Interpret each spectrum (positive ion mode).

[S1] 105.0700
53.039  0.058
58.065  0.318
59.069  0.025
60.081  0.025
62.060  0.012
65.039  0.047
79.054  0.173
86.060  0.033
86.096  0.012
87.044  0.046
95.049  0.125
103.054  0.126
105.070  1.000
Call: The ion is C8H9+. Retention 1.3 min.

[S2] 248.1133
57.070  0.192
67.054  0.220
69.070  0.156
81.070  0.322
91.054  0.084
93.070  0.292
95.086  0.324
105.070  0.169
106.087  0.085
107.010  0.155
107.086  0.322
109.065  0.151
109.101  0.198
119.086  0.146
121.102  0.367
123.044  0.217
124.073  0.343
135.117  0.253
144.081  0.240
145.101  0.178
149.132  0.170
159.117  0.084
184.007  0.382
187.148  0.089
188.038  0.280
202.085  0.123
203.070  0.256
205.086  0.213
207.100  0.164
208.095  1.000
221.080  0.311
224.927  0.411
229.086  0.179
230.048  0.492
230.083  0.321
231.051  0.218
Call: Best ion formula, uncertain: C10H18NO6+. A better scan would help confirm this. Retention 1.1 min.

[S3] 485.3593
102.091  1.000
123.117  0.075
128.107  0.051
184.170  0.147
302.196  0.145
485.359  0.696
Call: [M+H]+ of C26H48N2O6, probably CC1(C)CC(OC(=O)CCC(=O)OC2CC(C)(C)N(CCO)C(C)(C)C2)CC(C)(C)N1CCO. Likely class: Piperidines. (p = 0.72). Retention 1.2 min.
Chance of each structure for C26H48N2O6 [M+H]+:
  CC1(C)CC(OC(=O)CCC(=O)OC2CC(C)(C)N(CCO)C(C)(C)C2)CC(C)(C)N1CCO (0.72)
  CCON1C(C)(C)CC(OC(=O)CCC(=O)OC2CC(C)(C)N(OCC)C(C)(C)C2)CC1(C)C (0.04)
  not listed (0.24)
Fragment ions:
  102.091 C5H12NO+
  128.107 C7H14NO+
  184.170 C11H22NO+
  302.196 C15H28NO5+
  485.359 C26H49N2O6+ precursor

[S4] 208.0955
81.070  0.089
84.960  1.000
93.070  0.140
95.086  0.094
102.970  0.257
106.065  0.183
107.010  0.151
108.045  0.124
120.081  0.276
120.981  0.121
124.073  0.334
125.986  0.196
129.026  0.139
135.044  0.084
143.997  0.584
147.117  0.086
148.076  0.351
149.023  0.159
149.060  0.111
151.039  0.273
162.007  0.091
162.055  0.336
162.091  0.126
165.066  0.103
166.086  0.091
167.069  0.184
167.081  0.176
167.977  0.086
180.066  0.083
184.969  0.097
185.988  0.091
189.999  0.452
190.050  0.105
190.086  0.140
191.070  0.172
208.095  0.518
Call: Precursor loses NH3 to 191.070, H2O to 190.086, CH2O2 to 162.091, C2H6O to 162.055. By mass alone: 167.081 C8H11N2O2+, 120.081 C8H10N+, 108.045 C6H6NO+, 106.065 C7H8N+, 95.086 C7H11+, 93.070 C7H9+, 81.070 C6H9+. Retention 1.2 min.

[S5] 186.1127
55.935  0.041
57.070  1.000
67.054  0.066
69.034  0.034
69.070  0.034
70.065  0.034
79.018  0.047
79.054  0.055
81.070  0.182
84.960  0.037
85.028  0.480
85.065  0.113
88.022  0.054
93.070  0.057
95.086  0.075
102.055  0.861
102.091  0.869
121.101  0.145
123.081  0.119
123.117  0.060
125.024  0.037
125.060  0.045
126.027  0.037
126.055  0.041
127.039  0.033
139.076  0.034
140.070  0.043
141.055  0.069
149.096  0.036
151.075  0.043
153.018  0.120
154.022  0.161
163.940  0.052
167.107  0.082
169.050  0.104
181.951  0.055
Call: C9H16NO3+; most likely C9H15NO3 as [M+H]+. No structure assigned. (p = 0.81). Retention 1.1 min.
Chance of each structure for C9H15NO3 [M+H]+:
  CC(=O)CC(=O)NC(=O)CC(C)C (in silico) (0.07)
  2-methyl-N-(3-oxobutanoyl)butanamide, CCC(C)C(=O)NC(=O)CC(C)=O (0.06)
  N-(3-oxobutanoyl)pentanamide, CCCCC(=O)NC(=O)CC(C)=O (0.04)
  not listed (0.83)
Fragment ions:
  57.070 C4H9+
  67.054 C5H7+
  79.018 C5H3O+
  79.054 C6H7+
  81.070 C6H9+
  85.028 C4H5O2+
  85.065 C5H9O+
  93.070 C7H9+
  95.086 C7H11+
  102.055 C4H8NO2+
  102.091 C5H12NO+
  123.081 C8H11O+
  125.060 C7H9O2+
  126.055 C6H8NO2+
  141.055 C7H9O3+
  151.075 C9H11O2+

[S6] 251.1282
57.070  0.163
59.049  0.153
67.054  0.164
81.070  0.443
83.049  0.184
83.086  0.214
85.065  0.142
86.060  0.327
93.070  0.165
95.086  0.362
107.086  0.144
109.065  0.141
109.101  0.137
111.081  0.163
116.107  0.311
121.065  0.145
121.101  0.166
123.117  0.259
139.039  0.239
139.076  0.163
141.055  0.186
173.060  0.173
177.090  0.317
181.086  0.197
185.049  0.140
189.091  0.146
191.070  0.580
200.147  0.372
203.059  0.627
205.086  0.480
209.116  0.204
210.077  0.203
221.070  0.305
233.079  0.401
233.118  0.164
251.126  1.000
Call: Precursor loses H2O to 233.118, C2H6O to 205.086. By mass alone: 141.055 C7H9O3+, 139.076 C8H11O2+, 139.039 C7H7O3+, 121.065 C8H9O+, 116.107 C6H14NO+, 111.081 C7H11O+, 109.101 C8H13+, 109.065 C7H9O+, 107.086 C8H11+, 95.086 C7H11+, 93.070 C7H9+, 86.060 C4H8NO+, 85.065 C5H9O+, 83.086 C6H11+, 83.049 C5H7O+, 81.070 C6H9+, 67.054 C5H7+, 59.049 C3H7O+, 57.070 C4H9+. Retention 1.2 min.

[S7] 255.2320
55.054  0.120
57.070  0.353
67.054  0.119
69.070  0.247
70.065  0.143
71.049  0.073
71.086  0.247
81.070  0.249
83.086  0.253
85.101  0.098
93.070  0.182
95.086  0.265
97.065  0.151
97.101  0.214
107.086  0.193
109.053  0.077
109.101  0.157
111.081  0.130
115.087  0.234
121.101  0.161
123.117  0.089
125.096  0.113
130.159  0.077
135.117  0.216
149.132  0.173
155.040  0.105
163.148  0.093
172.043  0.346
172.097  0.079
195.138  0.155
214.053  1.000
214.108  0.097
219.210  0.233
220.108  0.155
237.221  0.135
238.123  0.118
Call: Precursor loses H2O to 237.221, 2 H2O to 219.210. By mass alone: 125.096 C8H13O+, 111.081 C7H11O+, 109.101 C8H13+, 97.101 C7H13+, 97.065 C6H9O+, 95.086 C7H11+, 85.101 C6H13+, 83.086 C6H11+, 81.070 C6H9+, 71.086 C5H11+, 71.049 C4H7O+, 69.070 C5H9+, 67.054 C5H7+, 57.070 C4H9+, 55.054 C4H7+. Retention 1.0 min.

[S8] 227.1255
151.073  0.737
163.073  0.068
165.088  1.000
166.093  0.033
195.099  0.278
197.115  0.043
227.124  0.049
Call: Tentative formulas, best first: C10H20NaO4+ 0.10. Precursor loses CH4O to 195.099. Retention 1.2 min.

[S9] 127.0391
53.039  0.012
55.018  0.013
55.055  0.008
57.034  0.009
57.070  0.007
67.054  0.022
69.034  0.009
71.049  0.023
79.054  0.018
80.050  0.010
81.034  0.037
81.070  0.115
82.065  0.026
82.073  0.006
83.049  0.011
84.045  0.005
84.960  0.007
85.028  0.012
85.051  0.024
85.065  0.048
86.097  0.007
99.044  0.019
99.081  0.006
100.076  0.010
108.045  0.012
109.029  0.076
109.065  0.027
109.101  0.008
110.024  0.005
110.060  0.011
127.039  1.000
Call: The ion is C6H7O3+. Retention 1.0 min.

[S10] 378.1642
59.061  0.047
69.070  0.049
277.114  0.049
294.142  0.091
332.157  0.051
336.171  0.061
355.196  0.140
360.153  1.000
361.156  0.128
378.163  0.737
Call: Best ion formula, uncertain: C16H25N3NaO6+. A better scan would help confirm this. (p = 0.70). Retention 1.0 min.
Fragment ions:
  59.061 C2H7N2+
  69.070 C5H9+
  294.142 C12H21N3NaO4+
  332.157 C15H23N3NaO4+
  360.153 C16H23N3NaO5+
  378.163 C16H25N3NaO6+ precursor

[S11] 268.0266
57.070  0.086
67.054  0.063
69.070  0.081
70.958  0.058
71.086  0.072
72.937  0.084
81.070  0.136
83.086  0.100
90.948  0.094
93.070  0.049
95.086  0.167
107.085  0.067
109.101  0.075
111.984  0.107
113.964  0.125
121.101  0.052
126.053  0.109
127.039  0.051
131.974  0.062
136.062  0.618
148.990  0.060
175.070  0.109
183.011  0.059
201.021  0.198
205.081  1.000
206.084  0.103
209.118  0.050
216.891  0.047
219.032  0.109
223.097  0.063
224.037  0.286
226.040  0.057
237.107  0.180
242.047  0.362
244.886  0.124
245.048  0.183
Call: Reads as iron adduct ion (FeC10H14NO4+). (p = 0.71). Retention 1.3 min.

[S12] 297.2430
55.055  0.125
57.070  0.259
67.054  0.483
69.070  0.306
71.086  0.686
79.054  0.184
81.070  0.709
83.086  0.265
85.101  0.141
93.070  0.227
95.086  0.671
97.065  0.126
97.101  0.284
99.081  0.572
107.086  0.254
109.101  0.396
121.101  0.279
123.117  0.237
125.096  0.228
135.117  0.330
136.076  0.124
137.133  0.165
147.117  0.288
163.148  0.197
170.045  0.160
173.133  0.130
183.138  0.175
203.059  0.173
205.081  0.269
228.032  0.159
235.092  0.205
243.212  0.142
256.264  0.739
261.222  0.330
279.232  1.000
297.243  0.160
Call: Precursor loses H2O to 279.232, 2 H2O to 261.222, 3 H2O to 243.212. By mass alone: 163.148 C12H19+, 137.133 C10H17+, 135.117 C10H15+, 125.096 C8H13O+, 109.101 C8H13+, 107.086 C8H11+, 99.081 C6H11O+, 97.101 C7H13+, 97.065 C6H9O+, 95.086 C7H11+, 93.070 C7H9+, 85.101 C6H13+, 83.086 C6H11+, 81.070 C6H9+, 79.054 C6H7+, 71.086 C5H11+, 69.070 C5H9+, 67.054 C5H7+, 57.070 C4H9+, 55.055 C4H7+. Retention 1.2 min.

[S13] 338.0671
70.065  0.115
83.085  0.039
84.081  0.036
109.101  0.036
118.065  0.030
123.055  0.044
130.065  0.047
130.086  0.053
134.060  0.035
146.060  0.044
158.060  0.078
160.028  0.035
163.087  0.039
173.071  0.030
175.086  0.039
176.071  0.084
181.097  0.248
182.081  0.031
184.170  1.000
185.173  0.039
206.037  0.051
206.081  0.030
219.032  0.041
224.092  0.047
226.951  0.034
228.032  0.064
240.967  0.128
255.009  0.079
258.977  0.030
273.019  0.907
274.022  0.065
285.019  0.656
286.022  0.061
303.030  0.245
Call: C12H18Cl2N3O4+; most likely C12H14Cl2N2O4 as [M+NH4]+. No structure assigned. Likely class: Benzene and substituted derivatives. (p = 0.82). Retention 1.2 min.
Chance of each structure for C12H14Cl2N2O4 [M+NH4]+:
  NC(=O)c1ccc(C(O)C(CO)NC(=O)C(Cl)Cl)cc1 (0.18)
  O=CNc1ccc(C(O)C(CO)NC(=O)C(Cl)Cl)cc1 (in silico) (0.12)
  not listed (0.70)
Fragment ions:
  70.065 C4H8N+
  123.055 C6H7N2O+
  130.065 C9H8N+
  130.086 C6H12NO2+
  146.060 C9H8NO+
  158.060 C10H8NO+
  176.071 C10H10NO2+
  181.097 C9H13N2O2+
  206.037 C11H9ClNO+
  219.032 C11H8ClN2O+
  224.092 C11H14NO4+
  255.009 C11H9Cl2N2O+
  273.019 C11H11Cl2N2O2+
  285.019 C12H11Cl2N2O2+
  303.030 C12H13Cl2N2O3+

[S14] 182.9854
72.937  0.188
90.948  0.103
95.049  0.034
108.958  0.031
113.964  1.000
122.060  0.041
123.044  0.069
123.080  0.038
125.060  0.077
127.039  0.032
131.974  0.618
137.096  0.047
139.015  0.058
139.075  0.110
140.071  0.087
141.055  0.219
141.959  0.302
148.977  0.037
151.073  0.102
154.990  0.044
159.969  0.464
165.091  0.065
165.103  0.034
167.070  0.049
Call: Reads as iron adduct ion (FeC5H7N2O2+). A better scan would help confirm this. (p = 0.92). Retention 1.2 min.

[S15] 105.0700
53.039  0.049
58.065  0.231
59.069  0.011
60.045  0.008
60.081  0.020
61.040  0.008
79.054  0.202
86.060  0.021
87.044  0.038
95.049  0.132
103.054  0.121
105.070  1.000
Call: The ion is C8H9+. Possibly formed in the source. Retention 1.0 min.

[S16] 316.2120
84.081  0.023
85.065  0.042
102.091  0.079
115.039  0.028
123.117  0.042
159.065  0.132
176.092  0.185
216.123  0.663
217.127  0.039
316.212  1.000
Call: [M+H]+ of C16H29NO5; best candidate, uncertain: COC(=O)CCC(=O)OCCN1C(C)(C)CC(O)CC1(C)C. (p = 0.66). Retention 1.2 min.
Chance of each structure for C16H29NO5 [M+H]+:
  COC(=O)CCC(=O)OCCN1C(C)(C)CC(O)CC1(C)C (0.66)
  C=C(CC(=O)OC)OOCCN1C(C)(C)CC(O)CC1(C)C (0.06)
  COC(=O)CCC(=O)OCCN1C(C)(C)CCC(O)C1(C)C (0.03)
  not listed (0.25)
Fragment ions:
  85.065 C5H9O+
  102.091 C5H12NO+
  115.039 C5H7O3+
  159.065 C7H11O4+
  176.092 C7H14NO4+
  216.123 C10H18NO4+
  316.212 C16H30NO5+ precursor

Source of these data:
Species: Alternaria
Instrument: Q Exactive
Sample: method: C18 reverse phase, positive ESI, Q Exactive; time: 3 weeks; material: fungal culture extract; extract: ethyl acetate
Title: Chemical and Genetic Fungal Diversity
Keywords: LCMS, ALTERNARIA
